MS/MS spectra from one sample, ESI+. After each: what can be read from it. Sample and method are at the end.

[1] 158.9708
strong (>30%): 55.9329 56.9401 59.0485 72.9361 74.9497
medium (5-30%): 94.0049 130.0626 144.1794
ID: Reads as iron adduct ion (FeC4H7O3+). A better scan would help confirm this. It comes off at 24.8 min. Collision energy 20.

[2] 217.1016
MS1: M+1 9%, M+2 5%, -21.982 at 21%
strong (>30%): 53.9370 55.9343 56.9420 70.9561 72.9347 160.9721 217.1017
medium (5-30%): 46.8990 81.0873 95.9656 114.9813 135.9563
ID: Likely inorganic or metal-containing ion. A better scan would help confirm this. It comes off at 24.8 min. Collision energy 20.

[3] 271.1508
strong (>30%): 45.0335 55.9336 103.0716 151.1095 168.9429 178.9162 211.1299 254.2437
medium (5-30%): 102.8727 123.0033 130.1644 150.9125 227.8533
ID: Losses from the precursor: C2H4O2 to 211.1299. Fragments with one fitting formula: 45.0335 C2H5O+. It comes off at 24.8 min. Collision energy 20.

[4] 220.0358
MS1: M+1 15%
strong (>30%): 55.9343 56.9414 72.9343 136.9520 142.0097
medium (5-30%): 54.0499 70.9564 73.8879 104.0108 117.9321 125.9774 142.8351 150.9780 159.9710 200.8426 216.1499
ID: Likely inorganic or metal-containing ion. It comes off at 24.8 min. Collision energy 20.

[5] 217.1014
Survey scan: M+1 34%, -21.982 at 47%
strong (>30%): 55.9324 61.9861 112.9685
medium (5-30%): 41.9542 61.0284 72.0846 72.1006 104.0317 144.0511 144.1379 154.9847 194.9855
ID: Likely inorganic or metal-containing ion. A better scan would help confirm this. It comes off at 24.8 min. Collision energy 20.

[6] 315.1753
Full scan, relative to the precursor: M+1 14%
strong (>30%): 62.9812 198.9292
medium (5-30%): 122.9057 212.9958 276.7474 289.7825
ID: Best ion formula, uncertain: C14H28NaO6+. Much of the strong signal is not assigned to this ion. It comes off at 24.8 min. Collision energy 20.

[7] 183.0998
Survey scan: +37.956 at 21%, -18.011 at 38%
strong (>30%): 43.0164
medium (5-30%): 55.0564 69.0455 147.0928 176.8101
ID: Ranked ion formulas (unconfirmed): C10H15O3+ (score 0.21, explains 39%). Fragments with one fitting formula: 43.0164 C2H3O+. It comes off at 24.8 min. Collision energy 20.

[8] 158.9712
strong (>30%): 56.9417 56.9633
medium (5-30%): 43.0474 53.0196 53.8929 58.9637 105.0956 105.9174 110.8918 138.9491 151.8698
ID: Likely inorganic or metal-containing ion. It comes off at 24.8 min. Collision energy 20.

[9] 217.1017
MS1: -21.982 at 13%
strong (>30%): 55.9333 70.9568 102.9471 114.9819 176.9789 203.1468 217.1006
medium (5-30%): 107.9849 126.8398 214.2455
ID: Likely inorganic or metal-containing ion. A better scan would help confirm this. It comes off at 24.8 min. Collision energy 20.

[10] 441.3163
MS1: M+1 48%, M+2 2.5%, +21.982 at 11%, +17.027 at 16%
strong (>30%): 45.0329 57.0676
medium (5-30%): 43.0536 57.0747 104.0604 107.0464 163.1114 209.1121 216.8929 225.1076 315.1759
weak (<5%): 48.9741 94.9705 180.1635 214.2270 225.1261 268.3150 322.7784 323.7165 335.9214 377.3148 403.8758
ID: Fragments with one fitting formula: 45.0329 C2H5O+, 43.0536 C3H7+. It comes off at 24.8 min. Collision energy 20.

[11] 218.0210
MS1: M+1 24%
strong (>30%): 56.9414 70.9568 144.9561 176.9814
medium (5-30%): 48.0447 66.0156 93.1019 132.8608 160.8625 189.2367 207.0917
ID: Likely inorganic or metal-containing ion. It comes off at 24.8 min. Collision energy 20.

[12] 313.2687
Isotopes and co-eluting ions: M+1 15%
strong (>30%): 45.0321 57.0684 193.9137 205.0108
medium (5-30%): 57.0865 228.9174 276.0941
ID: Best ion formula, uncertain: C19H37O3+. A better scan would help confirm this. Much of the strong signal is not assigned to this ion. It comes off at 24.8 min. Collision energy 20.

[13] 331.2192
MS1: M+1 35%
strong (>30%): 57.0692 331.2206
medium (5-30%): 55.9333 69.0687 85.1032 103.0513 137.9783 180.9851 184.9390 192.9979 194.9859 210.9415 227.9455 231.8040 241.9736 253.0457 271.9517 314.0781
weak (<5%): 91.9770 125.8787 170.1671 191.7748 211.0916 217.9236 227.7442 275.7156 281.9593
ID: Fragments with one fitting formula: 69.0687 C5H9+, 57.0692 C4H9+. It comes off at 24.8 min. Collision energy 20.

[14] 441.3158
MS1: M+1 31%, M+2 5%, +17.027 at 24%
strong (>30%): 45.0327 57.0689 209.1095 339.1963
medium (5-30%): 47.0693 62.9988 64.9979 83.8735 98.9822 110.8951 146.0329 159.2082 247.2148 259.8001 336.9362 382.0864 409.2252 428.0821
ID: Fragments with one fitting formula: 57.0689 C4H9+, 45.0327 C2H5O+. It comes off at 24.8 min. Collision energy 20.

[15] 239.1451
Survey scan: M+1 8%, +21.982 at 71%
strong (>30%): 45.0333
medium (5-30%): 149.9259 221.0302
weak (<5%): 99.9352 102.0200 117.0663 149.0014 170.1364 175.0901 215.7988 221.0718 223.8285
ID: Likely formula C10H22O6 ([M+H]+, ion C10H23O6+). A better scan would help confirm this. It comes off at 24.8 min. Collision energy 20.
Fragment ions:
  45.0333 C2H5O+ loss of C8H18O5
Ranked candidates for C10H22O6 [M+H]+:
  pentaethylene glycol, OCCOCCOCCOCCOCCO (11%)
  not listed (89%)

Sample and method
Source: Homo sapiens
Instrument: Bruker TIMS tof MS
Study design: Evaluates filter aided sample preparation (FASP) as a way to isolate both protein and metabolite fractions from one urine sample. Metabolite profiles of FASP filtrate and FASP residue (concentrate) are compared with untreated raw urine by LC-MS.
Extract: untreated raw urine
Material: urine
Run details: chromatography: Reversed phase; Bruker Intensity Solo 1.8 C18-2 (2.1 × 100 mm 1.8 μm 90 Å); factor: Metabolite peak Area
Study: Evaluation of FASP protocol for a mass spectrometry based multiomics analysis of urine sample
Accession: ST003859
